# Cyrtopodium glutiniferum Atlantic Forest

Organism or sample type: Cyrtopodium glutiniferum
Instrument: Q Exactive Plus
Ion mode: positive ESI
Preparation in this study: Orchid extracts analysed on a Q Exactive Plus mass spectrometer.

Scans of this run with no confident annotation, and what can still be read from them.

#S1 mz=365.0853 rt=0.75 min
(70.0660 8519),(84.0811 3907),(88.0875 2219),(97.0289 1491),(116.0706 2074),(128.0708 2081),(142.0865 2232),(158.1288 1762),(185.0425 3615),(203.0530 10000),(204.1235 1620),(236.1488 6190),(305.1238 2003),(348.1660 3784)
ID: Fragments with one fitting formula: 128.0708 C6H10NO2+, 97.0289 C5H5O2+, 88.0875 C3H10N3+, 84.0811 C5H10N+.

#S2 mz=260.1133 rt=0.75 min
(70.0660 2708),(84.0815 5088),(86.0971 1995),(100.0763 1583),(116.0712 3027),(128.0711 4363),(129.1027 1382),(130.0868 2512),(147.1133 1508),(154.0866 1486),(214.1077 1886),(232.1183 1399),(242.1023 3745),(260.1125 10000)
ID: Precursor loses CO to 232.1183, CH2O2 to 214.1077, C5H8O4 to 128.0711, C6H8O6 to 84.0815. Fragments with one fitting formula: 130.0868 C6H12NO2+, 129.1027 C6H13N2O+, 128.0711 C6H10NO2+, 116.0712 C5H10NO2+, 100.0763 C5H10NO+, 86.0971 C5H12N+, 84.0815 C5H10N+, 70.0660 C4H8N+.

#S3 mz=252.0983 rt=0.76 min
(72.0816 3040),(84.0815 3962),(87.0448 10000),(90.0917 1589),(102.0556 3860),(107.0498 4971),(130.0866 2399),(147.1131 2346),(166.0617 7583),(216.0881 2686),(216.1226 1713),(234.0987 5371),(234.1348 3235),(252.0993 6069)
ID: Precursor loses HCl to 216.1226. Fragments with one fitting formula: 166.0617 C7H8N3O2+, 130.0866 C6H12NO2+, 107.0498 C7H7O+, 102.0556 C4H8NO2+, 90.0917 C4H12NO+, 87.0448 C4H7O2+, 84.0815 C5H10N+, 72.0816 C4H10N+.

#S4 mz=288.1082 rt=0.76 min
(60.0565 1071),(70.0659 3117) = C4H8N+,(84.0814 1911) = C5H10N+,(86.0971 4626) = C5H12N+,(108.0450 3732) = C6H6NO+,(116.0712 1407) = C5H10NO2+,(126.0554 4948) = C6H8NO2+,(127.0396 1530) = C6H7O3+,(127.0871 2093),(158.0928 1228),(175.1194 4764),(223.1438 1010),(271.1301 1153),(288.1086 10000) = precursor
ID: C12H18NO7+; most likely C12H17NO7 as [M+H]+. No structure assigned.

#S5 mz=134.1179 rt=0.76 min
(70.0660 2059) = C4H8N+,(71.0500 5298) = C4H7O+,(74.0244 3289),(74.0608 3760) = C3H8NO+,(88.0401 1804),(88.0764 4294) = C4H10NO+,(89.0604 1373) = C4H9O2+,(98.0608 1714),(98.0971 6768) = C6H12N+,(102.0920 8750) = C5H12NO+,(107.0610 1998),(116.0710 1949),(116.1075 2205) = C6H14NO+,(134.1180 10000) = precursor
ID: C6H16NO2+; most likely C6H15NO2 as [M+H]+. No structure assigned.
Ranked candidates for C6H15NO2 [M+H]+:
  2-(propylamino)propane-1,1-diol, CCCNC(C)C(O)O, p=9%
  CC(C)NC(C)C(O)O (in silico), p=5%
  none of these, p=86%

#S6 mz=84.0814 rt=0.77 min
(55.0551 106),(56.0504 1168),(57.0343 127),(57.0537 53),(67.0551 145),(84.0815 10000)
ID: Precursor loses NH3 to 67.0551, C2H4 to 56.0504. Fragments with one fitting formula: 67.0551 C5H7+.

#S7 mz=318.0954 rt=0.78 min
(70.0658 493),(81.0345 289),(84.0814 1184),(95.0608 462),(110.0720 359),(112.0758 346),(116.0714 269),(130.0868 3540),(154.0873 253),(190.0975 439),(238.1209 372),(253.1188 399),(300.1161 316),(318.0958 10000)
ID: Candidate ion formulas, none certain: C12H12N7O4+ (63% of fragment height); C14H17NNaO6+ (57% of fragment height). The first would be C12H11N7O4 as [M+H]+. Assuming C12H12N7O4+: peaks explained: 110.0720 C5H8N3+, 95.0608 C5H7N2+, 81.0345 C5H5O+, 70.0658 C4H8N+.

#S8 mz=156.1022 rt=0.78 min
(68.9980 350) = C3HO2+,(69.0343 475) = C4H5O+,(70.0660 573) = C4H8N+,(86.0608 1827) = C4H8NO+,(98.0608 884) = C5H8NO+,(110.0719 1956),(110.0970 1395) = C7H12N+,(111.0083 592),(111.0561 477),(112.0398 294) = C5H6NO2+,(138.0917 2279) = C8H12NO+,(139.0031 348),(139.0861 417),(156.1023 10000) = precursor
ID: C8H14NO2+; most likely C8H13NO2 as [M+H]+. No structure assigned.

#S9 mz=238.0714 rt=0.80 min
(81.0343 2808) = C5H5O+,(84.0452 2100) = C4H6NO+,(84.0815 1718),(97.0292 1569) = C5H5O2+,(109.0290 7720) = C6H5O2+,(113.0240 1082) = C5H5O3+,(126.0556 1154) = C6H8NO2+,(154.0502 5615) = C7H8NO3+,(160.0608 1331),(164.0710 5503) = C9H10NO2+,(192.0659 8350) = C10H10NO3+,(193.0697 1156),(220.0820 2971),(238.0715 10000) = precursor
ID: C11H12NO5+; most likely C11H11NO5 as [M+H]+. No structure assigned.
Ranked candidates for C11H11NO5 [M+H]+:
  O=C(CN1C(=O)CCC1C(=O)O)c1ccco1, p=38%
  none of these, p=62%

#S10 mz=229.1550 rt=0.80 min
(58.0660 298) = C3H8N+,(60.0817 460) = C3H10N+ protonated trimethylamine,(70.0659 1652) = C4H8N+ pyrrolinium (proline/pyrrolidine immonium),(114.0555 237) = C5H8NO2+,(124.0762 273) = C7H10NO+,(142.0867 2266) = C7H12NO2+,(143.0903 168),(170.0815 151) = C8H12NO3+,(229.1552 10000) = precursor
ID: Likely Tmap, CC(C(=O)N1CCCC1C(=O)[O-])[N+](C)(C)C (C11H21N2O3, [M]+). Class: Carboxylic acids and derivatives.
Ranked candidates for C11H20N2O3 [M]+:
  Tmap, CC(C(=O)N1CCCC1C(=O)[O-])[N+](C)(C)C, p=71%
  none of these, p=29%

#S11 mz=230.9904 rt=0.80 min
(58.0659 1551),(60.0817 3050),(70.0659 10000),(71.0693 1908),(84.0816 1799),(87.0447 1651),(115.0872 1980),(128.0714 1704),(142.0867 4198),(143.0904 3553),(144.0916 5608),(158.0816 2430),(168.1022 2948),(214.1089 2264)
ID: Unknown.

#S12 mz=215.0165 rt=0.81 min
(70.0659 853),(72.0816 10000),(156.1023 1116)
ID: Ion formula C6H8NaO7+; adduct and structure open. This ion alone may not settle the call. Some main peaks are unassigned, so the spectrum may be mixed.

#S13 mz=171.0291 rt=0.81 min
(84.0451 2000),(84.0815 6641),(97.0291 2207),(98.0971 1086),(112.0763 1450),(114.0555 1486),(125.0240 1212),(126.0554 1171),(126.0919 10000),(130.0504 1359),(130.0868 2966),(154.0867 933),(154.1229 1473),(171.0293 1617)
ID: Precursor loses CH2O2 to 125.0240, C2H2O3 to 97.0291. Fragments with one fitting formula: 125.0240 C6H5O3+, 97.0291 C5H5O2+.

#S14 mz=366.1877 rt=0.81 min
(70.0660 2529) = C4H8N+,(72.0452 4172) = C3H6NO+,(81.0342 2314) = C5H5O+,(85.0291 5122) = C4H5O2+,(97.0291 3894) = C5H5O2+,(122.0241 3184) = C6H4NO2+,(127.0395 2998) = C6H7O3+,(187.0607 4900) = C8H11O5+,(237.0875 10000) = C11H13N2O4+,(282.1456 4973) = C13H20N3O4+,(285.1089 4939) = C12H17N2O6+,(303.1193 4758) = C12H19N2O7+,(348.1768 4919),(366.1843 3428)
ID: Ion formula probably C14H28N3O8+.

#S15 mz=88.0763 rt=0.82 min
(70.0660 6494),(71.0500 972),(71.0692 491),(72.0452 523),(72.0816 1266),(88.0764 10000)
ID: Precursor loses NH3 to 71.0500, H2O to 70.0660. Fragments with one fitting formula: 72.0816 C4H10N+, 72.0452 C3H6NO+, 71.0500 C4H7O+, 70.0660 C4H8N+.
